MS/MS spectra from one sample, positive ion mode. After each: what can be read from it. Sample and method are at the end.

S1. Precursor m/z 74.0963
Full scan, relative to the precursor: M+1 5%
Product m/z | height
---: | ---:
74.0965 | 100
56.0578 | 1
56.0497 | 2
The ion is C4H12N+. A better scan would help confirm this. Eluted at 420 s. CE 60.

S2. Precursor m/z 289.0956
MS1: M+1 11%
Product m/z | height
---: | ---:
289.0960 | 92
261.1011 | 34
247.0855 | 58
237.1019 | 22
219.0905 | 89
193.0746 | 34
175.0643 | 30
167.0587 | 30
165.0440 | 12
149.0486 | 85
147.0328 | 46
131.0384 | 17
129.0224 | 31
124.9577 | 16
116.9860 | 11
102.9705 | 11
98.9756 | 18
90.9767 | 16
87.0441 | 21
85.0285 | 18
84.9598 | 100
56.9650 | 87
Mass differences fit CO to 261.1011, C2H2O to 247.0855. Fragments with one fitting formula: 87.0441 C4H7O2+, 85.0285 C4H5O2+. No formula scored well. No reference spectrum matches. Eluted at 423 s. CE 60.

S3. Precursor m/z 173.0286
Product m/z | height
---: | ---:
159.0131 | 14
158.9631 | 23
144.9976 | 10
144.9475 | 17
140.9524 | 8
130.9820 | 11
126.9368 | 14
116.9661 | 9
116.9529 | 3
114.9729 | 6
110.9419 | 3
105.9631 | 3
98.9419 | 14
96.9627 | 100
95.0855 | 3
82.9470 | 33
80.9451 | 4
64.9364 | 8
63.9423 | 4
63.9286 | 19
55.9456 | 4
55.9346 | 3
Likely inorganic or metal-containing ion. The spectrum may be mixed. Eluted at 424 s. CE 60.

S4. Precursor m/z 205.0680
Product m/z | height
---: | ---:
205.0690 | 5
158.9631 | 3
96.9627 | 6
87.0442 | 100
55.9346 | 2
[M+Na]+ of C6H14O6; probably Mannitol, OCC(O)C(O)C(O)C(O)CO or a near isomer. This ion alone may not settle the call. The spectrum may be mixed. Eluted at 425 s. CE 60.
Peak assignments: 87.0442: C4H7O2+ | 205.0690: precursor

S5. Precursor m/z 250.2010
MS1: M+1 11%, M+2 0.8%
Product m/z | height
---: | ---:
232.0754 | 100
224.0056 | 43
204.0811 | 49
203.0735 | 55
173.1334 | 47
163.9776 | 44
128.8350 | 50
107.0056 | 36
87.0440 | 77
Ion formula probably C12H28NO4+. A better scan would help confirm this. Some main peaks are unassigned, so the spectrum may be mixed. Eluted at 422 s. CE 60.

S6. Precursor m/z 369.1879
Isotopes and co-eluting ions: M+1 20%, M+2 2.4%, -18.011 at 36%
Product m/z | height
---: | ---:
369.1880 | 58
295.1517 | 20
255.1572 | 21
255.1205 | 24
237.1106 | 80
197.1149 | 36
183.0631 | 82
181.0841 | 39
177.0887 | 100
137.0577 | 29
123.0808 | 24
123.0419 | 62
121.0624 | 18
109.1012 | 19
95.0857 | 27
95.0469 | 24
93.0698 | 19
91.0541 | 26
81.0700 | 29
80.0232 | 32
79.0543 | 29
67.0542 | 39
C17H30NaO7+; most likely C17H30O7 as [M+Na]+. No structure assigned. A better scan would help confirm this. Eluted at 428 s. CE 60.
Peak assignments: 67.0542: C5H7+ | 79.0543: C6H7+ | 81.0700: C6H9+ | 91.0541: C7H7+ | 93.0698: C7H9+ | 95.0469: C4H8NaO+ | 95.0857: C7H11+ | 109.1012: C8H13+ | 121.0624: C6H10NaO+ | 123.0419: C5H8NaO2+ | 123.0808: C8H11O+ | 137.0577: C6H10NaO2+ | 177.0887: C9H14NaO2+ | 181.0841: C8H14NaO3+ | 183.0631: C7H12NaO4+ | 197.1149: C9H18NaO3+ | 237.1106: C11H18NaO4+ | 255.1205: C11H20NaO5+ | 255.1572: C12H24NaO4+ | 295.1517: C14H24NaO5+ | 369.1880: precursor

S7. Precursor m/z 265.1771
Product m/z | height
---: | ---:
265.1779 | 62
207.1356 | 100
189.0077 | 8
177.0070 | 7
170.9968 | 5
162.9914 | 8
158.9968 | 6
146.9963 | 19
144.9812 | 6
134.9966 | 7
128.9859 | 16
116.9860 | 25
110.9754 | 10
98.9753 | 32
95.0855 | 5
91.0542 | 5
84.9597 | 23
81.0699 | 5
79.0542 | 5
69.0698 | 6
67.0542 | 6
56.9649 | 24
Ion formula probably C14H26NaO3+. This ion alone may not settle the call. The spectrum may be mixed. Eluted at 428 s. CE 60.

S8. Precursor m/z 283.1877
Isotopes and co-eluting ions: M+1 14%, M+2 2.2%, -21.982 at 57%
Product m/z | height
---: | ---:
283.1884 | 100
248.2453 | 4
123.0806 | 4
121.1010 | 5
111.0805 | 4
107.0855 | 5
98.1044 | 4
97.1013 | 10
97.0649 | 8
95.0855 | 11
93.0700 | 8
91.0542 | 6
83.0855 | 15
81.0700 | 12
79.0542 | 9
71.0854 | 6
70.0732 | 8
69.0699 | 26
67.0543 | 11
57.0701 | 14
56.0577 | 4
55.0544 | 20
C14H28NaO4+; most likely C14H28O4 as [M+Na]+. No structure assigned. A better scan would help confirm this. Eluted at 422 s. CE 60.
Peak assignments: 55.0544: C4H7+ | 57.0701: C4H9+ | 67.0543: C5H7+ | 69.0699: C5H9+ | 71.0854: C5H11+ | 79.0542: C6H7+ | 81.0700: C6H9+ | 83.0855: C6H11+ | 91.0542: C7H7+ | 93.0700: C7H9+ | 95.0855: C7H11+ | 97.0649: C6H9O+ | 97.1013: C7H13+ | 107.0855: C8H11+ | 111.0805: C7H11O+ | 121.1010: C9H13+ | 123.0806: C8H11O+ | 283.1884: precursor

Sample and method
Mass spectrometer: Thermo Q Exactive Orbitrap
Preparation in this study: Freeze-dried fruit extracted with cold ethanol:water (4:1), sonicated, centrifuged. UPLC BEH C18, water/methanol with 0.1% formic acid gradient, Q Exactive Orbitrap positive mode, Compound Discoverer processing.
Method: positive mode, data-dependent top5 MS2
Run type: pooled QC
This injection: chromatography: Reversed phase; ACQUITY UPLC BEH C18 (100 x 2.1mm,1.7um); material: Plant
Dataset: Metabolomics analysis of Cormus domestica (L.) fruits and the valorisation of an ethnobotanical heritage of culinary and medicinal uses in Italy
